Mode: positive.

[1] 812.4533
414.199:100 244.129:43[C10H18N3O4+] 171.076:18[C7H11N2O3+] 584.304:16[C37H38N5O2+] 169.097:13[C8H13N2O2+] 339.166:13[C15H23N4O5+] 311.172:8[C14H23N4O4+] 268.129:8[C12H18N3O4+] 86.061:8[C4H8NO+] 155.081:7[C7H11N2O2+]
Identity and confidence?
Tentative composition C48H58N7O5+. Estimated probability 0.51. Eluted at 111 s.

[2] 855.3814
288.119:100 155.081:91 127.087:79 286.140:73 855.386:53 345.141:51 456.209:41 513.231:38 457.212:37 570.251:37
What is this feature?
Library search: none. Formula: undetermined. By mass alone: 127.087 C6H11N2O+. Eluted at 112 s.

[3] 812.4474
414.199:100 244.129:40[C10H18N3O4+] 171.076:19[C7H11N2O3+] 169.097:15[C8H13N2O2+] 584.304:15[C37H38N5O2+] 339.166:14[C15H23N4O5+] 268.129:9 311.172:8[C14H23N4O4+] 86.061:7[C4H8NO+] 155.082:7[C7H11N2O2+]
Best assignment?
Tentative composition C48H58N7O5+. Estimated probability 0.51. Eluted at 113 s.

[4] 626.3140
286.140:100[C12H20N3O5+] 456.209:74[C19H30N5O8+] 189.087:54[C7H13N2O4+] 171.076:40[C7H11N2O3+] 86.061:18[C4H8NO+] 268.129:10[C12H18N3O4+] 155.081:9[C7H11N2O2+] 143.081:8[C6H11N2O2+] 127.087:7[C6H11N2O+] 143.118:6[C7H15N2O+]
Identity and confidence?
C27H44N7O10+; most likely C27H43N7O10 as [M+H]+. No structure assigned. Estimated probability 0.86. Eluted at 114 s.

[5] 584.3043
414.199:100[C17H28N5O7+] 244.129:57[C10H18N3O4+] 171.076:30[C7H11N2O3+] 169.097:23[C8H13N2O2+] 339.166:18 86.061:15[C4H8NO+] 268.129:13[C12H18N3O4+] 141.102:12[C7H13N2O+] 311.171:11 301.150:10
Annotation?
Tentative composition C25H42N7O9+. Estimated probability 0.64. Eluted at 115 s.

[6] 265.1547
166.086:100[C9H12NO2+] 120.081:77[C8H10N+] 265.154:34[precursor] 219.149:6[C13H19N2O+]
Best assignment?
Tentatively 2-(5-aminopentanoylamino)-3-phenylpropanoic acid, NCCCCC(=O)NC(Cc1ccccc1)C(=O)O or a related isomer (C14H20N2O3, [M+H]+). Likely class: Carboxylic acids and derivatives. Estimated probability 0.51. Eluted at 115 s.
Possible structures for C14H20N2O3 [M+H]+ (probability): 2-(5-aminopentanoylamino)-3-phenylpropanoic acid, NCCCCC(=O)NC(Cc1ccccc1)C(=O)O, p=0.17 | 2-(4-aminopentanoylamino)-3-phenylpropanoic acid, CC(N)CCC(=O)NC(Cc1ccccc1)C(=O)O, p=0.11 | 2-[(4-amino-2-methylbutanoyl)amino]-3-phenylpropanoic acid, CC(CCN)C(=O)NC(Cc1ccccc1)C(=O)O, p=0.04 | other, p=0.68

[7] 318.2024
159.113:100[C7H15N2O2+] 173.128:48[C8H17N2O2+] 187.108:27[C8H15N2O3+] 86.097:15[C5H12N+] 201.123:12[C9H17N2O3+] 87.056:11[C3H7N2O+] 114.092:8[C6H12NO+] 132.102:4[C6H14NO2+] 231.170:2 128.107:2
Identity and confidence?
C14H28N3O5+; most likely C14H27N3O5 as [M+H]+. No structure assigned. Likely class: Carboxylic acids and derivatives. Estimated probability 0.98. Eluted at 116 s.
Possible structures for C14H27N3O5 [M+H]+ (probability): Ser-Val-Leu, CC(C)CC(NC(=O)C(NC(=O)C(N)CO)C(C)C)C(=O)O, p=0.25 | Ser-Val-Ile, CCC(C)C(NC(=O)C(NC(=O)C(N)CO)C(C)C)C(=O)O, p=0.12 | other, p=0.63

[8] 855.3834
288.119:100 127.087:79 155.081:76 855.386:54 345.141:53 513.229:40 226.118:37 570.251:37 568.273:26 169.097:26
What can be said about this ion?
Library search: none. Formula: undetermined. By mass alone: 127.087 C6H11N2O+. Eluted at 116 s.

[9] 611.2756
169.133:100[C9H17N2O+] 155.081:79[C7H11N2O2+] 340.125:74 127.087:64[C6H11N2O+] 283.104:46 272.160:45[C12H22N3O4+] 155.045:43[C6H7N2O3+] 226.155:37[C11H20N3O2+] 329.182:32 172.071:30[C6H10N3O3+]
What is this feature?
C25H39N8O10+; most likely C25H38N8O10 as [M+H]+. No structure assigned. Estimated probability 0.80. Eluted at 116 s.

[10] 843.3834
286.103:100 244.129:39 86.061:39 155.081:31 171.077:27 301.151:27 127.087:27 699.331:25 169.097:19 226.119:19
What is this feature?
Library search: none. Formula: undetermined. By mass alone: 171.077 C7H11N2O3+, 127.087 C6H11N2O+, 86.061 C4H8NO+. Eluted at 118 s.

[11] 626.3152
286.140:100 456.209:74[C19H30N5O8+] 189.087:53[C7H13N2O4+] 171.076:40[C7H11N2O3+] 86.061:19[C4H8NO+] 127.087:12[C6H11N2O+] 155.081:12[C7H11N2O2+] 268.130:9 143.081:8[C6H11N2O2+] 211.108:5[C10H15N2O3+]
What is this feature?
C27H44N7O10+; most likely C27H43N7O10 as [M+H]+. No structure assigned. Estimated probability 0.86. Eluted at 120 s.

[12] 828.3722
169.133:100[C9H17N2O+] 828.373:65[precursor] 155.082:55[C7H11N2O2+] 217.118:46[C9H17N2O4+] 127.087:36[C6H11N2O+] 256.130:29 555.240:28 254.150:27[C12H20N3O3+] 197.129:26[C10H17N2O2+] 470.259:26
Best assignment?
Tentative composition C34H54N9O15+. Estimated probability 0.59. Eluted at 120 s.

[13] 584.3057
414.198:100[C17H28N5O7+] 244.129:56[C10H18N3O4+] 171.076:29[C7H11N2O3+] 169.097:23[C8H13N2O2+] 339.166:18 86.061:13[C4H8NO+] 268.129:13[C12H18N3O4+] 141.102:13[C7H13N2O+] 311.171:11 155.081:11[C7H11N2O2+]
What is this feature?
Tentative composition C25H42N7O9+. Estimated probability 0.64. Eluted at 121 s.

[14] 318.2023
159.113:100[C7H15N2O2+] 173.128:88[C8H17N2O2+] 86.097:30[C5H12N+] 187.108:27[C8H15N2O3+] 201.123:22[C9H17N2O3+] 87.056:14[C3H7N2O+] 114.092:9[C6H12NO+] 132.102:4 128.107:3 118.086:3
Identity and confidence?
C14H28N3O5+; most likely C14H27N3O5 as [M+H]+. No structure assigned. Likely class: Carboxylic acids and derivatives. Estimated probability 0.97. Eluted at 122 s.
Possible structures for C14H27N3O5 [M+H]+ (probability): Ser-Val-Leu, CC(C)CC(NC(=O)C(NC(=O)C(N)CO)C(C)C)C(=O)O, p=0.25 | Ser-Val-Ile, CCC(C)C(NC(=O)C(NC(=O)C(N)CO)C(C)C)C(=O)O, p=0.12 | other, p=0.63

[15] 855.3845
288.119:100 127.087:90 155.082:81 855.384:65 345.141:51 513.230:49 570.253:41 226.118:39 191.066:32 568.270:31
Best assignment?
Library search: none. Formula: undetermined. By mass alone: 127.087 C6H11N2O+. Eluted at 122 s.

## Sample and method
Source: Alteromonas
Instrument: Q Exactive
Genotype: wild type
Extract: PPL SPE, acidified to pH 2
Medium: iron-free medium
Method: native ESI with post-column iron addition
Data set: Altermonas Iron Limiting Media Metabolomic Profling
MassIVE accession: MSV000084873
